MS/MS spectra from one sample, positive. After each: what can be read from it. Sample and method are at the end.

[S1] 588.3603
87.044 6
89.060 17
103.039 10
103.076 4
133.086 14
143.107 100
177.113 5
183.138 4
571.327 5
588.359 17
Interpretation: By mass alone: 103.039 C4H7O3+, 89.060 C4H9O2+, 87.044 C4H7O2+. It comes off at 5.0 min.

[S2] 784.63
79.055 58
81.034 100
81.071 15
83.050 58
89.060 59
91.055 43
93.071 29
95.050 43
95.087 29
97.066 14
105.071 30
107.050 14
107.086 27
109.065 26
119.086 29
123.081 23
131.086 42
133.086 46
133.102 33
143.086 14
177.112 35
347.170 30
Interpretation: By mass alone: 143.086 C11H11+, 131.086 C10H11+, 123.081 C8H11O+, 119.086 C9H11+, 109.065 C7H9O+, 107.086 C8H11+, 107.050 C7H7O+, 105.071 C8H9+, 97.066 C6H9O+, 95.087 C7H11+, 95.050 C6H7O+, 93.071 C7H9+, 89.060 C4H9O2+, 83.050 C5H7O+, 81.071 C6H9+, 81.034 C5H5O+, 79.055 C6H7+. It comes off at 5.1 min.

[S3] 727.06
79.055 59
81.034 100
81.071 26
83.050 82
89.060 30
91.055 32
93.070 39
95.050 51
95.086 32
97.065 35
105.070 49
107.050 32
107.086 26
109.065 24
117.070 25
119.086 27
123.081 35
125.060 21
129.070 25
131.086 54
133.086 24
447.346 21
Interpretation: By mass alone: 131.086 C10H11+, 129.070 C10H9+, 123.081 C8H11O+, 119.086 C9H11+, 117.070 C9H9+, 109.065 C7H9O+, 107.086 C8H11+, 107.050 C7H7O+, 105.070 C8H9+, 97.065 C6H9O+, 95.086 C7H11+, 95.050 C6H7O+, 93.070 C7H9+, 91.055 C7H7+, 89.060 C4H9O2+, 83.050 C5H7O+, 81.071 C6H9+, 81.034 C5H5O+, 79.055 C6H7+. It comes off at 5.1 min.

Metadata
Organism or sample type: Homo sapiens
Mass spectrometer: Q Exactive
Study design: Fecal samples from participants of a citizen-science gut microbiome project (American Gut and UK gut) were analysed by mass spectrometry.
Run details: method: Q Exactive; material: feces
Study: AMG SeedGrant
